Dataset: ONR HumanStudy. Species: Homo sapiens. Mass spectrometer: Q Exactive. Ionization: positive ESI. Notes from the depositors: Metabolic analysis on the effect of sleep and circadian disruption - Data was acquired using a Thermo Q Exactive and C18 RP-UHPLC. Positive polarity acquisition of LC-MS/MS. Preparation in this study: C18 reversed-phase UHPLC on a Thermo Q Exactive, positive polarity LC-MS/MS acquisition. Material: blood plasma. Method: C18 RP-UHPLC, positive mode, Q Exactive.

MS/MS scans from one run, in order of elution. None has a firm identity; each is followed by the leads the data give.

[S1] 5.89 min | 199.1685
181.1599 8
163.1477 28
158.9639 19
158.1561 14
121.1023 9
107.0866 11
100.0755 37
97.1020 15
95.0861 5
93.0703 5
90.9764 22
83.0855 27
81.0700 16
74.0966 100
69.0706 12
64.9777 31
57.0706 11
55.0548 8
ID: Ion formula C12H23O2+; adduct and structure open. Some main peaks are unassigned, so the spectrum may be mixed.

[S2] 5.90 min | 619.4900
619.4899 100 C36H68NaO6+ precursor
341.2622 2
340.2534 18
339.2501 74 C18H36NaO4+
339.1917 2
338.2372 7
337.2345 10 C18H34NaO4+
73.0292 2
ID: Best ion formula, uncertain: C36H68NaO6+. Confidence 0.61.

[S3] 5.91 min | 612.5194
299.2570 48 C18H35O3+
281.2466 37 C18H33O2+
279.2309 97 C18H31O2+
263.2362 61 C18H31O+
245.2259 42 C18H29+
139.1118 38 C9H15O+
123.1167 39 C9H15+
121.1012 49 C9H13+
111.1167 41 C8H15+
109.1011 60 C8H13+
97.1011 99 C7H13+
95.0854 100 C7H11+
83.0855 78 C6H11+
81.0699 95 C6H9+
71.0857 31 C5H11+
69.0701 65 C5H9+
67.0545 52 C5H7+
57.0703 36 C4H9+
ID: Best ion formula, uncertain: C36H70NO6+. Confidence 0.82.

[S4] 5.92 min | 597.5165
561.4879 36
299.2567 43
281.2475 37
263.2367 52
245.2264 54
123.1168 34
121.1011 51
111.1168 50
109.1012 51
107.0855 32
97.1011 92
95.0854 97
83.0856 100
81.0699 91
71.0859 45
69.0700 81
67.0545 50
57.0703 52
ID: Ranked ion formulas (unconfirmed): C35H69N2O5+ (score 0.61, explains 96%). If right, neutral C35H68N2O5, [M+H]+. If C35H69N2O5+: fragments: 299.2567 C18H35O3+, 281.2475 C18H33O2+, 263.2367 C18H31O+, 245.2264 C18H29+, 123.1168 C9H15+, 121.1011 C9H13+, 111.1168 C8H15+, 109.1012 C8H13+, 107.0855 C8H11+, 97.1011 C7H13+, 95.0854 C7H11+, 83.0856 C6H11+, 81.0699 C6H9+, 71.0859 C5H11+, 69.0700 C5H9+, 67.0545 C5H7+, 57.0703 C4H9+. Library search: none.

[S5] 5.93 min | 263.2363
263.2357 100 C18H31O+ precursor
246.2325 15
245.2300 52
161.1331 13 C12H17+ (loss of C6H14O)
147.1181 22
135.1181 12
133.1032 28
123.1177 14 C9H15+ (loss of C9H16O)
121.1023 25
119.0869 24
109.1012 54 C8H13+ (loss of C10H18O)
107.0864 28 C8H11+ (loss of C10H20O)
95.0855 80 C7H11+ (loss of C11H20O)
93.0708 25 C7H9+ (loss of C11H22O)
81.0700 72 C6H9+ (loss of C12H22O)
69.0705 12 C5H9+ (loss of C13H22O)
67.0550 39 C5H7+ (loss of C13H24O)
57.0704 19 C4H9+
ID: Ion formula C18H31O+; adduct and structure open. Confidence 1.00.

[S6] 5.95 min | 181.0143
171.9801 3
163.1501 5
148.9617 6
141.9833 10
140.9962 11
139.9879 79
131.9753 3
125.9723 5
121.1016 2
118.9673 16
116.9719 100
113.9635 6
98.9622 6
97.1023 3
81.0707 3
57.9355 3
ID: Reads as inorganic or metal-containing ion. Confidence 0.80.

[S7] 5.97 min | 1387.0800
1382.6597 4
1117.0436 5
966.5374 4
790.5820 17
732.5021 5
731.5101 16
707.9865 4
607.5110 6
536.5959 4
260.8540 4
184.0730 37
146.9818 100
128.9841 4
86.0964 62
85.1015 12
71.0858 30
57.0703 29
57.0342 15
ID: By mass alone: 86.0964 C5H12N+, 85.1015 C6H13+, 71.0858 C5H11+, 57.0703 C4H9+, 57.0342 C3H5O+. No confident formula. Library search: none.

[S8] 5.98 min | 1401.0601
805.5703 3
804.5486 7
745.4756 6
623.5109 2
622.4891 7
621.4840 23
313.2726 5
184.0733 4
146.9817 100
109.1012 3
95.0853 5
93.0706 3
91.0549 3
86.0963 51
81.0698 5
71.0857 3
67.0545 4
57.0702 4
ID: By mass alone: 95.0853 C7H11+, 86.0963 C5H12N+, 81.0698 C6H9+. No confident formula. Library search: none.

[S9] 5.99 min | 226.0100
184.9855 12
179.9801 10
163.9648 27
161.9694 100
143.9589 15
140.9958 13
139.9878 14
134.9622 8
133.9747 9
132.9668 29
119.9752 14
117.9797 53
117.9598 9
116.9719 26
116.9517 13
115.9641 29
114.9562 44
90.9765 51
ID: Reads as inorganic or metal-containing ion. Confidence 0.80.

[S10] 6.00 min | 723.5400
681.6744 7
666.4921 10
542.4941 19
541.4897 12
540.4860 32
415.9813 7
389.9583 7
380.2483 7
184.0755 9 C12H10NO+
175.1342 10
146.9837 40 C4H4O4P+
117.0920 24
116.0465 7 C6H7NNa+
97.0656 6 C6H9O+
87.0446 11 C4H7O2+
86.0964 58 C5H12N+
59.0495 100 C3H7O+
57.0342 26 C3H5O+
ID: Ion C39H77N2NaO6P+, likely [M+Na]+ of C39H77N2O6P; structure open. Likely class: Sphingolipids. A better scan would help confirm this. Confidence 0.85.

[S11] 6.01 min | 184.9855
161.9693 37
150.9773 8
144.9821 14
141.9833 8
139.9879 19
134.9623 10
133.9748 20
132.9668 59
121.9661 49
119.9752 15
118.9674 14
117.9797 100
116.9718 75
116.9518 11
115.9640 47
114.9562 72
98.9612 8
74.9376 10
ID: Reads as inorganic or metal-containing ion. Confidence 0.80.

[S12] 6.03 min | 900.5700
650.5266 6
649.5239 9
648.2751 5
534.3635 5
184.0756 15 C12H10NO+
146.9818 100 C2H5NaO4P+
107.0857 4
86.0963 55 C5H12N+
83.0861 5 C6H11+
81.0705 4 C6H9+
63.0651 4
ID: Best ion formula, uncertain: C49H84NNaO10P+. This ion alone may not settle the call. Confidence 0.86.

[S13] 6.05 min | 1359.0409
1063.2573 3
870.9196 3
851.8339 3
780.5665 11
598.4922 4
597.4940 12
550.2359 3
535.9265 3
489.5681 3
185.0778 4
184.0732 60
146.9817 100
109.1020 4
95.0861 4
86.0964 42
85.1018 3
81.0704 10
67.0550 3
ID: By mass alone: 86.0964 C5H12N+, 81.0704 C6H9+. No confident formula. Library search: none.

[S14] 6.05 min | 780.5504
721.4766 2
598.4877 3
597.4842 6
184.0732 100 C5H15NO4P+
146.9817 51
124.9997 5 C2H6O4P+
109.1010 2
95.0854 5 C7H11+
86.0963 32 C5H12N+
81.0699 4 C6H9+
71.0857 3
67.0545 4
60.0811 2
57.0702 3
ID: Tentatively the lipid PC 36:5 (C44H78NO8P, [M+H]+). Confidence 0.68.

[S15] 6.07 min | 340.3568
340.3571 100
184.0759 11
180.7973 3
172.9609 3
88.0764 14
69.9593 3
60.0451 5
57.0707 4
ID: Ranked ion formulas (unconfirmed): C22H46NO+ (score 0.87, explains 69%). If right, neutral C22H45NO, [M+H]+. If C22H46NO+: main product ions: 88.0764 C4H10NO+, 60.0451 C2H6NO+, 57.0707 C4H9+. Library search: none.

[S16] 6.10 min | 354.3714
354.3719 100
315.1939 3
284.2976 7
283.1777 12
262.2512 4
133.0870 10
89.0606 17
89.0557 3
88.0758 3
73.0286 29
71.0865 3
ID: Best ion formula, uncertain: C23H48NO+. A better scan would help confirm this.

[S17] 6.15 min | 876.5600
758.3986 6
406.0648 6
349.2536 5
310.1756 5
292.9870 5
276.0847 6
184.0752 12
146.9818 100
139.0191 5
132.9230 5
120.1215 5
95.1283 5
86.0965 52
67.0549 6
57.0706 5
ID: By mass alone: 86.0965 C5H12N+, 67.0549 C5H7+. No confident formula. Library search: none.

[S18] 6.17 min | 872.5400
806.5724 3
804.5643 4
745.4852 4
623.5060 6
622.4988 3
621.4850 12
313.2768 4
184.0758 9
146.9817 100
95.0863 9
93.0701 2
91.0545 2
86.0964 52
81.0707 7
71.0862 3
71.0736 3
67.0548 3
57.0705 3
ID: By mass alone: 95.0863 C7H11+, 86.0964 C5H12N+, 81.0707 C6H9+. No confident formula. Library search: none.

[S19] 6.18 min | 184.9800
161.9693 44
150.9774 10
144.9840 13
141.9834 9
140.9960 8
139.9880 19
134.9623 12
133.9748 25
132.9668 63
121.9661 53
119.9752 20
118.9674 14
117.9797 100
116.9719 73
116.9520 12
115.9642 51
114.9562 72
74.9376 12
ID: Reads as inorganic or metal-containing ion. Confidence 0.80.

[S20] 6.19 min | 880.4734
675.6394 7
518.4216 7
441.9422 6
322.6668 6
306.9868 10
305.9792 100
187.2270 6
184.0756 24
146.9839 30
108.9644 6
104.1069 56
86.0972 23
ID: By mass alone: 104.1069 C5H14NO+, 86.0972 C5H12N+. Commonly read as 104.1069 (choline), though other structures fit. No confident formula. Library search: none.

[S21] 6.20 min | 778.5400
721.4763 10 C39H71NaO8P+ (loss of C3H7N)
597.4841 26
575.5020 7
184.0732 26
146.9817 100 C2H5NaO4P+
123.1168 3
109.1011 5 C8H13+
95.0853 9 C7H11+
86.0963 47 C5H12N+
85.1011 3
83.0855 3
81.0698 10 C6H9+
71.0857 5 C5H11+
71.0730 3
69.0701 3
67.0544 7 C5H7+
57.0702 6 C4H9+
ID: Tentatively the lipid PC 34:3 (C42H78NO8P, [M+Na]+). A better scan would help confirm this. Confidence 0.52.

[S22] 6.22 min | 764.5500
707.4836 4
706.4979 4
705.4919 10
583.4799 6
279.2710 11
186.0798 4
185.0767 4
184.0734 97
146.9817 100 C2H5NaO4P+
109.1019 6 C8H13+
95.0859 10 C7H11+
86.0964 62 C5H12N+
85.1016 4 C6H13+
81.0704 13 C6H9+
69.0704 5 C5H9+
69.0342 5 C4H5O+
67.0548 5 C5H7+
57.0705 6 C4H9+
ID: Best ion formula, uncertain: C42H80NNaO7P+. Confidence 0.85.

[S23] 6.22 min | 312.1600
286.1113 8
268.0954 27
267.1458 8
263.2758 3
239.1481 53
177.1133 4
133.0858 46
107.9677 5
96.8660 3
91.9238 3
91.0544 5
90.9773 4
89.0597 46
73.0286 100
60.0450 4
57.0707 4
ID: By mass alone: 89.0597 C4H9O2+, 73.0286 C3H5O2+. Commonly read as 89.0597 (polyethylene glycol unit), though other structures fit. No confident formula. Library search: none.

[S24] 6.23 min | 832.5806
832.5864 4 C46H84NNaO8P+ precursor
773.5056 5 C43H75NaO8P+ (loss of C3H9N)
650.5185 12
649.5157 21
341.3035 4 C21H41O3+
184.0733 48
146.9817 100 C2H5NaO4P+
119.0855 3
95.0854 7 C7H11+
93.0697 4 C7H9+
91.0540 5 C7H7+
86.0964 62 C5H12N+
85.1011 5 C6H13+
81.0699 5 C6H9+
71.0858 5 C5H11+
71.0731 5
67.0545 5 C5H7+
57.0702 7 C4H9+
ID: Ion C46H84NNaO8P+, likely [M+Na]+ of C46H84NO8P; structure open. Likely class: Glycerophospholipids. Confidence 0.85.

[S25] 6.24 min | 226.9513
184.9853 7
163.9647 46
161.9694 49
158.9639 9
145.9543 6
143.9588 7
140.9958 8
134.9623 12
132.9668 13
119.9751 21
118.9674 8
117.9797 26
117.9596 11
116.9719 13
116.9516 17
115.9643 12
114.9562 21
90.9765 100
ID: Reads as inorganic or metal-containing ion. Confidence 0.80.
